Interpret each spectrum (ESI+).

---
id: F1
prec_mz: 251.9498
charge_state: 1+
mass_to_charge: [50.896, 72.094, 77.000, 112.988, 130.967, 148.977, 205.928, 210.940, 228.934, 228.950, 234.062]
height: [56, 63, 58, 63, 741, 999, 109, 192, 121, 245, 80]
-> Reads as inorganic or metal-containing ion. Retention 6.4 min.

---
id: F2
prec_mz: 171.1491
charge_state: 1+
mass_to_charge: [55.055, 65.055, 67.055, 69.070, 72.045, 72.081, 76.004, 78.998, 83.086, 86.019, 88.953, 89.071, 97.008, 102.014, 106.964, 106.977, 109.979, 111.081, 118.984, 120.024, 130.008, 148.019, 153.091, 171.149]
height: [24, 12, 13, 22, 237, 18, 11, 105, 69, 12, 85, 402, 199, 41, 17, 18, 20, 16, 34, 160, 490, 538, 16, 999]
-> Composition C9H19N2O+; not identified further. Retention 6.4 min.

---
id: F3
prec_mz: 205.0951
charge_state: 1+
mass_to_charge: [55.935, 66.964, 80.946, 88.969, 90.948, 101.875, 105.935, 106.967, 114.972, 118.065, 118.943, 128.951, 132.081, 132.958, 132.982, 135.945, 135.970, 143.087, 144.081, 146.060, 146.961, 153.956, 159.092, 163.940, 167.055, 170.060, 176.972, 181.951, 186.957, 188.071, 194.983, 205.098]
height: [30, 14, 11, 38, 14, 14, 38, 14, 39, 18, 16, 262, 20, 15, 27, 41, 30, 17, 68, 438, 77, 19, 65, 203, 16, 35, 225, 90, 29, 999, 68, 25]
label: [null, null, null, null, null, null, null, null, null, null, null, null, null, null, null, null, null, null, "C10H10N+ loss of CH3NO2", "C9H8NO+ loss of C2H5NO", null, null, "C10H11N2+ loss of CH2O2", null, null, null, null, null, null, "C11H10NO2+ loss of NH3", null, "C11H13N2O2+ precursor"]
-> Likely formula C11H12N2O2 ([M+H]+, ion C11H13N2O2+). Retention 6.4 min.

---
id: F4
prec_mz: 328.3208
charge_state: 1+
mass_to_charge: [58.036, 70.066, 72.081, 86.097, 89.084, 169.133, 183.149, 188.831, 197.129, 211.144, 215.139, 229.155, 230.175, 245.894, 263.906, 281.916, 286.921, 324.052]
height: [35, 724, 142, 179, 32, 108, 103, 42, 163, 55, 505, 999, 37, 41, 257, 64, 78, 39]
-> Ion formula probably C20H42NO2+. Some main peaks are unassigned, so the spectrum may be mixed. Retention 6.4 min.

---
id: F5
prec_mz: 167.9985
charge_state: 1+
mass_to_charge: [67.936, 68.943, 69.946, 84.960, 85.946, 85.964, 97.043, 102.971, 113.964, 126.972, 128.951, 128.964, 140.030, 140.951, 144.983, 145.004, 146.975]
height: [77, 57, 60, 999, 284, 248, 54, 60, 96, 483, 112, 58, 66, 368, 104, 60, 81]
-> Reads as inorganic or metal-containing ion. Retention 6.4 min.

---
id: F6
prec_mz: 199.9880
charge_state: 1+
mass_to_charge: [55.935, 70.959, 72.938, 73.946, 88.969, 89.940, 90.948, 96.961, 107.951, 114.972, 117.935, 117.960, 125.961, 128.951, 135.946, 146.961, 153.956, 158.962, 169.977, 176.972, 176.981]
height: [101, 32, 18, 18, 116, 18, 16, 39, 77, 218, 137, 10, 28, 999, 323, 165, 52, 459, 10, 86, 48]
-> Reads as inorganic or metal-containing ion. Retention 6.4 min.

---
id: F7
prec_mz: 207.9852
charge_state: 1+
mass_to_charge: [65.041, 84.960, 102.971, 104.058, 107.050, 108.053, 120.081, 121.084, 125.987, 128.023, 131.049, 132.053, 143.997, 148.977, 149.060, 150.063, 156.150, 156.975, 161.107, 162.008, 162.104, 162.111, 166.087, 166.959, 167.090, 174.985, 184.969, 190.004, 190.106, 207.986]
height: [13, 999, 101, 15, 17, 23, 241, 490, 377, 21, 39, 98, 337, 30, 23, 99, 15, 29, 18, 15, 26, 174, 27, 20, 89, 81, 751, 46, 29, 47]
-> Reads as inorganic or metal-containing ion. A better scan would help confirm this. Retention 6.4 min.

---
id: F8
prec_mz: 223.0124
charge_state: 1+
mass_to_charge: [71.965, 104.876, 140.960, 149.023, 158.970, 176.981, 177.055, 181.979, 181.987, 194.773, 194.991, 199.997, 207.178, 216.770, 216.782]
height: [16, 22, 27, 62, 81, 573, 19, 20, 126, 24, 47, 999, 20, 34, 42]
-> Reads as metal adduct ion. Retention 6.5 min.

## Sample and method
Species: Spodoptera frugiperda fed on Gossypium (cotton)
Mass spectrometer: Q Exactive
Preparation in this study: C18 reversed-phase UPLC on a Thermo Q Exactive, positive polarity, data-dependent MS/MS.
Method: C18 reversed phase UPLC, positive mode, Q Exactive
Material: larval midgut content
Title: Massive Cotton pos gutcontent faeces
MassIVE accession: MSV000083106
